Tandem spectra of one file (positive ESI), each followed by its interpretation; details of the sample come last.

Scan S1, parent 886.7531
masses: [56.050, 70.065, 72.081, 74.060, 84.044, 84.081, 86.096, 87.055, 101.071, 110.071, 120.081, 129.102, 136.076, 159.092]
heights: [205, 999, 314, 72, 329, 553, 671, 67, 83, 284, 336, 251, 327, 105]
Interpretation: By mass alone: 159.092 C10H11N2+, 136.076 C8H10NO+, 110.071 C5H8N3+, 101.071 C4H9N2O+, 87.055 C3H7N2O+, 86.096 C5H12N+, 84.081 C5H10N+, 84.044 C4H6NO+, 74.060 C3H8NO+, 72.081 C4H10N+, 70.065 C4H8N+, 56.050 C3H6N+. No confident formula. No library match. tR 5.2 min.

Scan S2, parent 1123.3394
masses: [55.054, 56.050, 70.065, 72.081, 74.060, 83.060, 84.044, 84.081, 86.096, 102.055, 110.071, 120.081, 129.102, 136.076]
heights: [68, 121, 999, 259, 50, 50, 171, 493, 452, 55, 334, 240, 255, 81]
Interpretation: By mass alone: 136.076 C8H10NO+, 110.071 C5H8N3+, 102.055 C4H8NO2+, 86.096 C5H12N+, 84.081 C5H10N+, 84.044 C4H6NO+, 83.060 C4H7N2+, 74.060 C3H8NO+, 72.081 C4H10N+, 70.065 C4H8N+, 56.050 C3H6N+, 55.054 C4H7+. No confident formula. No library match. tR 5.2 min.

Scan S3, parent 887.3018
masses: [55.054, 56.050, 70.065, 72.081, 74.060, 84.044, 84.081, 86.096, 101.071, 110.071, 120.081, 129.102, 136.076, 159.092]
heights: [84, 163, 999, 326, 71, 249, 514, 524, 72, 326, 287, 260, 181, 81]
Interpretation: By mass alone: 159.092 C10H11N2+, 136.076 C8H10NO+, 110.071 C5H8N3+, 101.071 C4H9N2O+, 86.096 C5H12N+, 84.081 C5H10N+, 84.044 C4H6NO+, 74.060 C3H8NO+, 72.081 C4H10N+, 70.065 C4H8N+, 56.050 C3H6N+, 55.054 C4H7+. No confident formula. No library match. tR 5.2 min.

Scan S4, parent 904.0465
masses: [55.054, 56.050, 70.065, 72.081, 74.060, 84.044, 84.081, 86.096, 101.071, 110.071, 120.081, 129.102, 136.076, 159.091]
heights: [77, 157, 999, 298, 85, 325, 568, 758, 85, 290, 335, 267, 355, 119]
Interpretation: By mass alone: 159.091 C10H11N2+, 136.076 C8H10NO+, 110.071 C5H8N3+, 101.071 C4H9N2O+, 86.096 C5H12N+, 84.081 C5H10N+, 84.044 C4H6NO+, 74.060 C3H8NO+, 72.081 C4H10N+, 70.065 C4H8N+, 56.050 C3H6N+, 55.054 C4H7+. No confident formula. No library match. tR 5.2 min.

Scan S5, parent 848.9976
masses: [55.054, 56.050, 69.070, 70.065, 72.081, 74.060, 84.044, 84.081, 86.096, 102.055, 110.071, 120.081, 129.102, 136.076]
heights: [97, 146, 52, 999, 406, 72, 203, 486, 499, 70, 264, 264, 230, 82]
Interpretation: By mass alone: 136.076 C8H10NO+, 110.071 C5H8N3+, 102.055 C4H8NO2+, 86.096 C5H12N+, 84.081 C5H10N+, 84.044 C4H6NO+, 74.060 C3H8NO+, 72.081 C4H10N+, 70.065 C4H8N+, 69.070 C5H9+, 56.050 C3H6N+, 55.054 C4H7+. No confident formula. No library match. tR 5.2 min.

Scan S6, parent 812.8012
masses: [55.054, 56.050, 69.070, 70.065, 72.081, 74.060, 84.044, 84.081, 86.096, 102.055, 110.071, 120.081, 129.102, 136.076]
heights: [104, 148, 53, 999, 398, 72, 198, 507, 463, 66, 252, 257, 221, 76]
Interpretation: By mass alone: 136.076 C8H10NO+, 110.071 C5H8N3+, 102.055 C4H8NO2+, 86.096 C5H12N+, 84.081 C5H10N+, 84.044 C4H6NO+, 74.060 C3H8NO+, 72.081 C4H10N+, 70.065 C4H8N+, 69.070 C5H9+, 56.050 C3H6N+, 55.054 C4H7+. No confident formula. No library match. tR 5.2 min.

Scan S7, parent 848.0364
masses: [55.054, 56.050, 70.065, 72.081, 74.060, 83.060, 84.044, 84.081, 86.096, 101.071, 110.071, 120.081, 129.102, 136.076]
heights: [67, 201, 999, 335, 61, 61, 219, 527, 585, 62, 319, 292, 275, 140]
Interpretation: By mass alone: 136.076 C8H10NO+, 110.071 C5H8N3+, 101.071 C4H9N2O+, 86.096 C5H12N+, 84.081 C5H10N+, 84.044 C4H6NO+, 83.060 C4H7N2+, 74.060 C3H8NO+, 72.081 C4H10N+, 70.065 C4H8N+, 56.050 C3H6N+, 55.054 C4H7+. No confident formula. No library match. tR 5.2 min.

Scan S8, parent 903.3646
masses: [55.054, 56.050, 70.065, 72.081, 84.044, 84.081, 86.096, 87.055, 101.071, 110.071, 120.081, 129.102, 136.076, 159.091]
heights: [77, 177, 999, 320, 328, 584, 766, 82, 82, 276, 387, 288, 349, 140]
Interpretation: By mass alone: 159.091 C10H11N2+, 136.076 C8H10NO+, 110.071 C5H8N3+, 101.071 C4H9N2O+, 87.055 C3H7N2O+, 86.096 C5H12N+, 84.081 C5H10N+, 84.044 C4H6NO+, 72.081 C4H10N+, 70.065 C4H8N+, 56.050 C3H6N+, 55.054 C4H7+. No confident formula. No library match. tR 5.2 min.

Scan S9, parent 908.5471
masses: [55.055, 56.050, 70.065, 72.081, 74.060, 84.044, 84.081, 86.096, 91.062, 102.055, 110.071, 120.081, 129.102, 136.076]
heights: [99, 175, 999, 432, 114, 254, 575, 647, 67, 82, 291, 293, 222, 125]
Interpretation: By mass alone: 136.076 C8H10NO+, 110.071 C5H8N3+, 102.055 C4H8NO2+, 86.096 C5H12N+, 84.081 C5H10N+, 84.044 C4H6NO+, 74.060 C3H8NO+, 72.081 C4H10N+, 70.065 C4H8N+, 56.050 C3H6N+, 55.055 C4H7+. No confident formula. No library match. tR 5.2 min.

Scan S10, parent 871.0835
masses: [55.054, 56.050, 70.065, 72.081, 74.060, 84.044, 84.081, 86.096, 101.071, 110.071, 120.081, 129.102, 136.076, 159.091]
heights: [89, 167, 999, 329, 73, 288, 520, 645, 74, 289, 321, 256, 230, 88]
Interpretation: By mass alone: 159.091 C10H11N2+, 136.076 C8H10NO+, 110.071 C5H8N3+, 101.071 C4H9N2O+, 86.096 C5H12N+, 84.081 C5H10N+, 84.044 C4H6NO+, 74.060 C3H8NO+, 72.081 C4H10N+, 70.065 C4H8N+, 56.050 C3H6N+, 55.054 C4H7+. No confident formula. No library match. tR 5.2 min.

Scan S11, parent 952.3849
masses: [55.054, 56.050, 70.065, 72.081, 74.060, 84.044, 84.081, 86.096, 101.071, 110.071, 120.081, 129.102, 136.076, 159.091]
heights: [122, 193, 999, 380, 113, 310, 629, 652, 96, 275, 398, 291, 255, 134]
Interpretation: By mass alone: 159.091 C10H11N2+, 136.076 C8H10NO+, 110.071 C5H8N3+, 101.071 C4H9N2O+, 86.096 C5H12N+, 84.081 C5H10N+, 84.044 C4H6NO+, 74.060 C3H8NO+, 72.081 C4H10N+, 70.065 C4H8N+, 56.050 C3H6N+, 55.054 C4H7+. No confident formula. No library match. tR 5.2 min.

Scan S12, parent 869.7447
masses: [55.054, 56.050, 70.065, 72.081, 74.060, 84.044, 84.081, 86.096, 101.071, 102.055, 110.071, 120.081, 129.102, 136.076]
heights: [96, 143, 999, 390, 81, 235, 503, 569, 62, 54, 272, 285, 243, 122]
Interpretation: By mass alone: 136.076 C8H10NO+, 110.071 C5H8N3+, 102.055 C4H8NO2+, 101.071 C4H9N2O+, 86.096 C5H12N+, 84.081 C5H10N+, 84.044 C4H6NO+, 74.060 C3H8NO+, 72.081 C4H10N+, 70.065 C4H8N+, 56.050 C3H6N+, 55.054 C4H7+. No confident formula. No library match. tR 5.2 min.

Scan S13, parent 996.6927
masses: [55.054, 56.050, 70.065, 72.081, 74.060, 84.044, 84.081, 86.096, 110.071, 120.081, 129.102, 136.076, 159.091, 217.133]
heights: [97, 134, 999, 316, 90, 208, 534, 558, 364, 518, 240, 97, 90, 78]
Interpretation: By mass alone: 159.091 C10H11N2+, 136.076 C8H10NO+, 110.071 C5H8N3+, 86.096 C5H12N+, 84.081 C5H10N+, 84.044 C4H6NO+, 74.060 C3H8NO+, 72.081 C4H10N+, 70.065 C4H8N+, 56.050 C3H6N+, 55.054 C4H7+. No confident formula. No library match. tR 5.2 min.

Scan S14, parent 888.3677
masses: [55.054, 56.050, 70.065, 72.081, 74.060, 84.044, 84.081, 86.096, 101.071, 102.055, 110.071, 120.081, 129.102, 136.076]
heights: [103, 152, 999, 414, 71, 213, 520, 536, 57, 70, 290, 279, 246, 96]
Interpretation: By mass alone: 136.076 C8H10NO+, 110.071 C5H8N3+, 102.055 C4H8NO2+, 101.071 C4H9N2O+, 86.096 C5H12N+, 84.081 C5H10N+, 84.044 C4H6NO+, 74.060 C3H8NO+, 72.081 C4H10N+, 70.065 C4H8N+, 56.050 C3H6N+, 55.054 C4H7+. No confident formula. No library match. tR 5.2 min.

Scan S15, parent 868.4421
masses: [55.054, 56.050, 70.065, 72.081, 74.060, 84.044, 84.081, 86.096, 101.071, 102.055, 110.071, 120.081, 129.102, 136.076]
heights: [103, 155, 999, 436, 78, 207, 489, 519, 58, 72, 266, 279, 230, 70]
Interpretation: By mass alone: 136.076 C8H10NO+, 110.071 C5H8N3+, 102.055 C4H8NO2+, 101.071 C4H9N2O+, 86.096 C5H12N+, 84.081 C5H10N+, 84.044 C4H6NO+, 74.060 C3H8NO+, 72.081 C4H10N+, 70.065 C4H8N+, 56.050 C3H6N+, 55.054 C4H7+. No confident formula. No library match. tR 5.2 min.

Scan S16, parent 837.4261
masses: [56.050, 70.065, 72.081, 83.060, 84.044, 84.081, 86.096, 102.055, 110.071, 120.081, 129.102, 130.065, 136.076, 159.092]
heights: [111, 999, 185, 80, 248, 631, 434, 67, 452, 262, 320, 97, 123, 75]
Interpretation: By mass alone: 159.092 C10H11N2+, 136.076 C8H10NO+, 130.065 C9H8N+, 110.071 C5H8N3+, 102.055 C4H8NO2+, 86.096 C5H12N+, 84.081 C5H10N+, 84.044 C4H6NO+, 83.060 C4H7N2+, 72.081 C4H10N+, 70.065 C4H8N+, 56.050 C3H6N+. No confident formula. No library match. tR 5.2 min.

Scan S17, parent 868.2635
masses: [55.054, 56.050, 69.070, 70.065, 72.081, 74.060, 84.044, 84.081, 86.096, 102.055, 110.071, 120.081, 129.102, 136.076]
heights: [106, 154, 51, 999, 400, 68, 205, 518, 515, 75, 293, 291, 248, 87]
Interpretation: By mass alone: 136.076 C8H10NO+, 110.071 C5H8N3+, 102.055 C4H8NO2+, 86.096 C5H12N+, 84.081 C5H10N+, 84.044 C4H6NO+, 74.060 C3H8NO+, 72.081 C4H10N+, 70.065 C4H8N+, 69.070 C5H9+, 56.050 C3H6N+, 55.054 C4H7+. No confident formula. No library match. tR 5.2 min.

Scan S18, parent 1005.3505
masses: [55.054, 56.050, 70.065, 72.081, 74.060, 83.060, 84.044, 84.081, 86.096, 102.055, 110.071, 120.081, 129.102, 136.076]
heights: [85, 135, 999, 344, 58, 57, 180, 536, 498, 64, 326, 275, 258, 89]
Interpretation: By mass alone: 136.076 C8H10NO+, 110.071 C5H8N3+, 102.055 C4H8NO2+, 86.096 C5H12N+, 84.081 C5H10N+, 84.044 C4H6NO+, 83.060 C4H7N2+, 74.060 C3H8NO+, 72.081 C4H10N+, 70.065 C4H8N+, 56.050 C3H6N+, 55.054 C4H7+. No confident formula. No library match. tR 5.2 min.

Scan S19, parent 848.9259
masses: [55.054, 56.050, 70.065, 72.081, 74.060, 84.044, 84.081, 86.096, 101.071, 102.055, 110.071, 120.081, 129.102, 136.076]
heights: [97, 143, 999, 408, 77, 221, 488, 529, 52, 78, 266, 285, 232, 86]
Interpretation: By mass alone: 136.076 C8H10NO+, 110.071 C5H8N3+, 102.055 C4H8NO2+, 101.071 C4H9N2O+, 86.096 C5H12N+, 84.081 C5H10N+, 84.044 C4H6NO+, 74.060 C3H8NO+, 72.081 C4H10N+, 70.065 C4H8N+, 56.050 C3H6N+, 55.054 C4H7+. No confident formula. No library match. tR 5.2 min.

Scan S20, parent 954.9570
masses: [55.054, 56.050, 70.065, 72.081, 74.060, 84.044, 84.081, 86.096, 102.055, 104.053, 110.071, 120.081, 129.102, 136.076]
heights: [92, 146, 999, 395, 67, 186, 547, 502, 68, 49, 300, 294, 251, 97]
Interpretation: By mass alone: 136.076 C8H10NO+, 110.071 C5H8N3+, 102.055 C4H8NO2+, 86.096 C5H12N+, 84.081 C5H10N+, 84.044 C4H6NO+, 74.060 C3H8NO+, 72.081 C4H10N+, 70.065 C4H8N+, 56.050 C3H6N+, 55.054 C4H7+. No confident formula. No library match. tR 5.2 min.

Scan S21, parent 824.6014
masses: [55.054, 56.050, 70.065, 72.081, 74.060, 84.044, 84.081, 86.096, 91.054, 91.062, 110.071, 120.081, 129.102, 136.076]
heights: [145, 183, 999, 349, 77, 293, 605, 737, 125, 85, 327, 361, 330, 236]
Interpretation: By mass alone: 136.076 C8H10NO+, 110.071 C5H8N3+, 91.054 C7H7+, 86.096 C5H12N+, 84.081 C5H10N+, 84.044 C4H6NO+, 74.060 C3H8NO+, 72.081 C4H10N+, 70.065 C4H8N+, 56.050 C3H6N+, 55.054 C4H7+. No confident formula. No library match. tR 5.2 min.

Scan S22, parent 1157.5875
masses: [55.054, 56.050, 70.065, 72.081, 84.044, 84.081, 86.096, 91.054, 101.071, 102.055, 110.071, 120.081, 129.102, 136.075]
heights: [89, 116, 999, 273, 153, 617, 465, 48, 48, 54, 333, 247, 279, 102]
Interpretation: By mass alone: 110.071 C5H8N3+, 102.055 C4H8NO2+, 86.096 C5H12N+, 84.081 C5H10N+, 84.044 C4H6NO+, 72.081 C4H10N+, 70.065 C4H8N+, 56.050 C3H6N+, 55.054 C4H7+. No confident formula. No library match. tR 5.2 min.

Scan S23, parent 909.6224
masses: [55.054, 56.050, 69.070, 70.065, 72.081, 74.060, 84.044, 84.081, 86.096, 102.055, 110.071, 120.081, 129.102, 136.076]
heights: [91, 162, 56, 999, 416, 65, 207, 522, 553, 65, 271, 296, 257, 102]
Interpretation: By mass alone: 136.076 C8H10NO+, 110.071 C5H8N3+, 102.055 C4H8NO2+, 86.096 C5H12N+, 84.081 C5H10N+, 84.044 C4H6NO+, 74.060 C3H8NO+, 72.081 C4H10N+, 70.065 C4H8N+, 69.070 C5H9+, 56.050 C3H6N+, 55.054 C4H7+. No confident formula. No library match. tR 5.2 min.

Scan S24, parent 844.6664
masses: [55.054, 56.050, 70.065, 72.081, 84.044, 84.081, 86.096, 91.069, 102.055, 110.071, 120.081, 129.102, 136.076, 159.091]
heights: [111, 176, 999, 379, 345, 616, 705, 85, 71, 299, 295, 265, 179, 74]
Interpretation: By mass alone: 159.091 C10H11N2+, 136.076 C8H10NO+, 110.071 C5H8N3+, 102.055 C4H8NO2+, 86.096 C5H12N+, 84.081 C5H10N+, 84.044 C4H6NO+, 72.081 C4H10N+, 70.065 C4H8N+, 56.050 C3H6N+, 55.054 C4H7+. No confident formula. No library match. tR 5.2 min.

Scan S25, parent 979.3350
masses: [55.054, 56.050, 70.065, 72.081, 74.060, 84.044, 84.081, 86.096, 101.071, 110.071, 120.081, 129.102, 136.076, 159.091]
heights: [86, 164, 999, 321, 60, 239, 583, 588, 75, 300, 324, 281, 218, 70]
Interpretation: By mass alone: 159.091 C10H11N2+, 136.076 C8H10NO+, 110.071 C5H8N3+, 101.071 C4H9N2O+, 86.096 C5H12N+, 84.081 C5H10N+, 84.044 C4H6NO+, 74.060 C3H8NO+, 72.081 C4H10N+, 70.065 C4H8N+, 56.050 C3H6N+, 55.054 C4H7+. No confident formula. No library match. tR 5.2 min.

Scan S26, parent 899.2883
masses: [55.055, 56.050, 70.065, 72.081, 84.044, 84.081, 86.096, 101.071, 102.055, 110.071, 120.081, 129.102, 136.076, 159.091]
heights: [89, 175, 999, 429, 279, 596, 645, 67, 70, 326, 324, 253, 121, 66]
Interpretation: By mass alone: 159.091 C10H11N2+, 136.076 C8H10NO+, 110.071 C5H8N3+, 102.055 C4H8NO2+, 101.071 C4H9N2O+, 86.096 C5H12N+, 84.081 C5H10N+, 84.044 C4H6NO+, 72.081 C4H10N+, 70.065 C4H8N+, 56.050 C3H6N+, 55.055 C4H7+. No confident formula. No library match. tR 5.2 min.

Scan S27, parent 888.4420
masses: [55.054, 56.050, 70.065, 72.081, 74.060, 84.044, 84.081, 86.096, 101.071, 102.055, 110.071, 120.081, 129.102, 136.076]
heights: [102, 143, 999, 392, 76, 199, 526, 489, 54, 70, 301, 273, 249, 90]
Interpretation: By mass alone: 136.076 C8H10NO+, 110.071 C5H8N3+, 102.055 C4H8NO2+, 101.071 C4H9N2O+, 86.096 C5H12N+, 84.081 C5H10N+, 84.044 C4H6NO+, 74.060 C3H8NO+, 72.081 C4H10N+, 70.065 C4H8N+, 56.050 C3H6N+, 55.054 C4H7+. No confident formula. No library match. tR 5.2 min.

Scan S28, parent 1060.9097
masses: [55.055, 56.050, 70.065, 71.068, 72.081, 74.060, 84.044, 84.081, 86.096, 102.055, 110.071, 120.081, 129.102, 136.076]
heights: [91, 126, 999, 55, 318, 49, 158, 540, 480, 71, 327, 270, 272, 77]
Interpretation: By mass alone: 136.076 C8H10NO+, 110.071 C5H8N3+, 102.055 C4H8NO2+, 86.096 C5H12N+, 84.081 C5H10N+, 84.044 C4H6NO+, 72.081 C4H10N+, 70.065 C4H8N+, 56.050 C3H6N+, 55.055 C4H7+. No confident formula. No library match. tR 5.2 min.

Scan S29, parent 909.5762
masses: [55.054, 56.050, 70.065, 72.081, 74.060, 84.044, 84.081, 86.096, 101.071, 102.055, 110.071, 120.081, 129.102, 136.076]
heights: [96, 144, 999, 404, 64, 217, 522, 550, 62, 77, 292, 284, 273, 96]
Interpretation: By mass alone: 136.076 C8H10NO+, 110.071 C5H8N3+, 102.055 C4H8NO2+, 101.071 C4H9N2O+, 86.096 C5H12N+, 84.081 C5H10N+, 84.044 C4H6NO+, 74.060 C3H8NO+, 72.081 C4H10N+, 70.065 C4H8N+, 56.050 C3H6N+, 55.054 C4H7+. No confident formula. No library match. tR 5.2 min.

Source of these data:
Organism or sample type: Mus musculus
Mass spectrometer: Q Exactive
Sample metadata: extract: 70% methanol; genotype: Baat knockout; material: liver
Title: BAAT knockout mouse metabolome
Accession: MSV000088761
